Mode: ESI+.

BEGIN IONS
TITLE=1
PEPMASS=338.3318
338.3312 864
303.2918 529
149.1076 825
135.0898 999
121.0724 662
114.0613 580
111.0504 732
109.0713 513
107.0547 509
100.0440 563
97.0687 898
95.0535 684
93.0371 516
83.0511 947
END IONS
Unknown. Retention 8.7 min.

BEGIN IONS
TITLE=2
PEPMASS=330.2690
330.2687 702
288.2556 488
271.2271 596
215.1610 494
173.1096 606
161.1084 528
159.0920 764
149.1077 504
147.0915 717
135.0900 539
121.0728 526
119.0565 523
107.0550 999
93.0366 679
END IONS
No confident match or formula. Retention 8.9 min.

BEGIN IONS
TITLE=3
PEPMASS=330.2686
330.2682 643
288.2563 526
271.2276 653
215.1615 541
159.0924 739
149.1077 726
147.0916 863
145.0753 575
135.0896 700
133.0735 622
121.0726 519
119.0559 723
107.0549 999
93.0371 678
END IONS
Mass differences fit C2H2O to 288.2563. Retention 8.8 min.

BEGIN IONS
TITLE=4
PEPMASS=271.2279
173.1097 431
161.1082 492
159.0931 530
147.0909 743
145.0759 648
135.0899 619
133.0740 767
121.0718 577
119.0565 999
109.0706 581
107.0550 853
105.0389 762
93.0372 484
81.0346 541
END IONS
No confident match or formula. Retention 8.9 min.

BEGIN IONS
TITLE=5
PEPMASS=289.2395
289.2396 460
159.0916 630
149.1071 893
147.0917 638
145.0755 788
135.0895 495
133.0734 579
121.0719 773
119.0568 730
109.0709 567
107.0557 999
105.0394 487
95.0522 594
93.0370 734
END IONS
Low-mass fragments fit 149.1071 C9H13N2+, 145.0755 C9H9N2+. Retention 8.6 min.

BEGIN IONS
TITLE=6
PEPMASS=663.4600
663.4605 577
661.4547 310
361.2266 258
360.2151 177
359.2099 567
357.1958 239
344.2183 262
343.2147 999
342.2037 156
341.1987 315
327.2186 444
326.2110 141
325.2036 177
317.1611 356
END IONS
Formula candidates: C37H63N2O8+ (91% of fragment height). Retention 8.4 min.

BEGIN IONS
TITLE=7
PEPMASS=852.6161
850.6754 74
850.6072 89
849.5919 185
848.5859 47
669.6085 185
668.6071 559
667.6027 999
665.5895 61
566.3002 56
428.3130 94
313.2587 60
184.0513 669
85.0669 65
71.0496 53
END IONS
Tentative composition C48H87NO9P+. (p = 0.52). Retention 8.4 min.

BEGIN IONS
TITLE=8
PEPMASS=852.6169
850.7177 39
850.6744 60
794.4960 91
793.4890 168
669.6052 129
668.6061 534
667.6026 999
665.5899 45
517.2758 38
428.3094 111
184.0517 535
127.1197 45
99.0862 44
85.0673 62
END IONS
Tentative composition C48H87NO9P+. (p = 0.52). Retention 8.7 min.

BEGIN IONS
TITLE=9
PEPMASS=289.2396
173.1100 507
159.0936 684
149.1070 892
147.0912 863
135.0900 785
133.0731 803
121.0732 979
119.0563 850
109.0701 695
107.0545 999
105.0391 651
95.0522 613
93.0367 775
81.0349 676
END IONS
Low-mass fragments fit 149.1070 C9H13N2+. Retention 8.7 min.

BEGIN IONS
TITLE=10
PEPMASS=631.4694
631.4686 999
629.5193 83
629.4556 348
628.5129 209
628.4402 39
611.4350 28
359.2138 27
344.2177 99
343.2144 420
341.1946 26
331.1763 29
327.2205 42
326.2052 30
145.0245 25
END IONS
No confident match or formula. Retention 8.3 min.

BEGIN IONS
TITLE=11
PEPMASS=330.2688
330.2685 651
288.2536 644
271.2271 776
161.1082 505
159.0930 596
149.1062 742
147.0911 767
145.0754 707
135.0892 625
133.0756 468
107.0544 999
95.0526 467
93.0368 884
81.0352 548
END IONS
Unassigned. Retention 8.9 min.

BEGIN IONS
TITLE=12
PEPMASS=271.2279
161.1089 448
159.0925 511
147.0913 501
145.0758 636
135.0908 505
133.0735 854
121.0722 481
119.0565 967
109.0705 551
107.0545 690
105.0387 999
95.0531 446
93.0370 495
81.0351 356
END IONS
Unknown. Retention 8.8 min.

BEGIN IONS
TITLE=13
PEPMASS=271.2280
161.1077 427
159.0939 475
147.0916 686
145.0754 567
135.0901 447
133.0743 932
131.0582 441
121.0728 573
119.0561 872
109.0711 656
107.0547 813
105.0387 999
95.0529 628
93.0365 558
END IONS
Unassigned. Retention 8.9 min.

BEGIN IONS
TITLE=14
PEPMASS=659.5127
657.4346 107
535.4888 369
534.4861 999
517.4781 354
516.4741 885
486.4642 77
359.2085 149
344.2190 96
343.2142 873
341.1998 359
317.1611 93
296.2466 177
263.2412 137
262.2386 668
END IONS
Formula candidates: C36H72N2O6P+ (93% of fragment height). If right, neutral C36H71N2O6P, [M+H]+. Assuming C36H72N2O6P+: fragments: 534.4861 C34H64NO3+, 359.2085 C17H32N2O4P+, 343.2142 C17H32N2O3P+, 341.1998 C17H30N2O3P+, 262.2386 C14H32NO3+. Retention 8.8 min.

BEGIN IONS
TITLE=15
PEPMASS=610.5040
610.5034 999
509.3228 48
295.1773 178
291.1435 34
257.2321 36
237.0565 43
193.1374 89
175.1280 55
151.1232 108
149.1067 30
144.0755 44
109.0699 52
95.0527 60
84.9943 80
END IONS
Low-mass fragments fit 151.1232 C9H15N2+. Retention 8.9 min.

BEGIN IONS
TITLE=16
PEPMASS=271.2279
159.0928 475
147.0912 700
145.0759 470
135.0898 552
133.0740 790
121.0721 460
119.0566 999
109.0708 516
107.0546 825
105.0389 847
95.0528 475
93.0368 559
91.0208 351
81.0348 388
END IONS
No confident match or formula. Retention 8.3 min.

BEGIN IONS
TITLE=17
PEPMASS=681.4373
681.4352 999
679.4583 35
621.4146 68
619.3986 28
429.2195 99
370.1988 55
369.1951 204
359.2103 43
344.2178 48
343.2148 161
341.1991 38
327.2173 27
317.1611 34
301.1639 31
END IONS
Mass differences fit C2H4O2 to 621.4146. Retention 8.5 min.

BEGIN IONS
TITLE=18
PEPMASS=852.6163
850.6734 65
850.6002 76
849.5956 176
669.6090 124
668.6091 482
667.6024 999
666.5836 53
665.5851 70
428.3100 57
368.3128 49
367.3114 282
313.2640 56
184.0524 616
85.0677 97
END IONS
Assigned ions: 668.6091 C41H83NO3P+, 667.6024 C45H79O3+, 666.5836 C44H76NO3+. Tentative composition C48H87NO9P+. (p = 0.52). Retention 8.4 min.

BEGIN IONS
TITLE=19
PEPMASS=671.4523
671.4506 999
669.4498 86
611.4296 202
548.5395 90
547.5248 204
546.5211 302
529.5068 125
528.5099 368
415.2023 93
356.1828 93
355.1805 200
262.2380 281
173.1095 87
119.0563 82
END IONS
Mass differences fit C2H4O2 to 611.4296. Retention 8.6 min.

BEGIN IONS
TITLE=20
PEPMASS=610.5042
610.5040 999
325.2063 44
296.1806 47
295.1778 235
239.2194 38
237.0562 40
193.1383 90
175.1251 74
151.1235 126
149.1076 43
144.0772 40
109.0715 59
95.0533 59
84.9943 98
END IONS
Low-mass fragments fit 151.1235 C9H15N2+, 149.1076 C9H13N2+, 144.0772 C5H10N3O2+. Retention 9.0 min.

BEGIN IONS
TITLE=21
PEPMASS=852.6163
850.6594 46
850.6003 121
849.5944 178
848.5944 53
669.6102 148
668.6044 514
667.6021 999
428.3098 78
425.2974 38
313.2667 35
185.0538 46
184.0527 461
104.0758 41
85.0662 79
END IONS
Tentative composition C48H87NO9P+. (p = 0.52). Retention 8.3 min.

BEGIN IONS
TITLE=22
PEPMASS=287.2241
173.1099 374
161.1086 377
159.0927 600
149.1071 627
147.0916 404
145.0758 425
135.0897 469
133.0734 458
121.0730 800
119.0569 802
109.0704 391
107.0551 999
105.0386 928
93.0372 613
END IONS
Low-mass fragments fit 149.1071 C9H13N2+, 145.0758 C9H9N2+. Retention 8.9 min.

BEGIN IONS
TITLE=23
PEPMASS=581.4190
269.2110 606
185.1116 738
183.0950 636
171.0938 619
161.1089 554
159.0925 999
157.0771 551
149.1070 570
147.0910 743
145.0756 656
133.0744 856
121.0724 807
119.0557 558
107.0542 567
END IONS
Low-mass fragments fit 149.1070 C9H13N2+, 145.0756 C9H9N2+. Retention 8.5 min.

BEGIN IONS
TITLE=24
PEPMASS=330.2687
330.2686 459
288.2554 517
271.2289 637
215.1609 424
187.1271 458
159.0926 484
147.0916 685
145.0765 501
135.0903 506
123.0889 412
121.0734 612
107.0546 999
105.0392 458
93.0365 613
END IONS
No confident match or formula. Retention 8.8 min.

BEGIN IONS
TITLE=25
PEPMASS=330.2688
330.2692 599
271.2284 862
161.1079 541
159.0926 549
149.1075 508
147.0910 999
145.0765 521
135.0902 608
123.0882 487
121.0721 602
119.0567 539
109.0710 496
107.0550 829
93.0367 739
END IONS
No annotation. Retention 8.3 min.

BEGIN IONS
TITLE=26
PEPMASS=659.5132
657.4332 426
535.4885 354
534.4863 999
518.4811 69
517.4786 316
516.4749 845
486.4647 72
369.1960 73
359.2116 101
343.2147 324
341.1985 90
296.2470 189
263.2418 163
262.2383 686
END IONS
Formula candidates: C36H72N2O6P+ (80% of fragment height). If right, neutral C36H71N2O6P, [M+H]+. Assuming C36H72N2O6P+: main product ions: 534.4863 C34H64NO3+, 343.2147 C17H32N2O3P+, 341.1985 C17H30N2O3P+, 262.2383 C14H32NO3+. Retention 8.7 min.

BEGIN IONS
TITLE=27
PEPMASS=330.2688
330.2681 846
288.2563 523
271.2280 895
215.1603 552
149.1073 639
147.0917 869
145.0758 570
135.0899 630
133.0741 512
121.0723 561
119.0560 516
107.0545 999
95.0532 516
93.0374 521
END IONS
Not annotated. Retention 8.3 min.

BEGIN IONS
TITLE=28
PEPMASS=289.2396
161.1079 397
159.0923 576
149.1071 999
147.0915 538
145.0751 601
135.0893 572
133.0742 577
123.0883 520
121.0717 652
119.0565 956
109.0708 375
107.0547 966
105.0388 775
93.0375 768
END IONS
Low-mass fragments fit 149.1071 C9H13N2+. Retention 8.7 min.

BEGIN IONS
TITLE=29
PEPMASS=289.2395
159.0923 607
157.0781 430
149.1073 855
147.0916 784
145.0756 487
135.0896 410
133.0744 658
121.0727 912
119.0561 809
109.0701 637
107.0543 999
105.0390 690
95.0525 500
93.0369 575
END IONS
Low-mass fragments fit 149.1073 C9H13N2+, 145.0756 C9H9N2+. Retention 8.7 min.

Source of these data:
Organism: Sarcophyton glaucum
Acquired on: maXis
Study design: Extracts of soft corals collected around an island in Indonesia were profiled by LC-MS/MS for molecular networking of diterpenoids such as cembranes. Samples are individual coral colonies plus reference samples, with no experimental intervention.
Setting: marine, 5-30 m depth
Extract: dichloromethane-methanol (1:1)
Material: soft coral, dried
Method: C18 reverse phase, ESI positive, maXis
Dataset: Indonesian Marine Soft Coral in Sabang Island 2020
Tags: Diterpenoid, Cembrane, Sabang Island
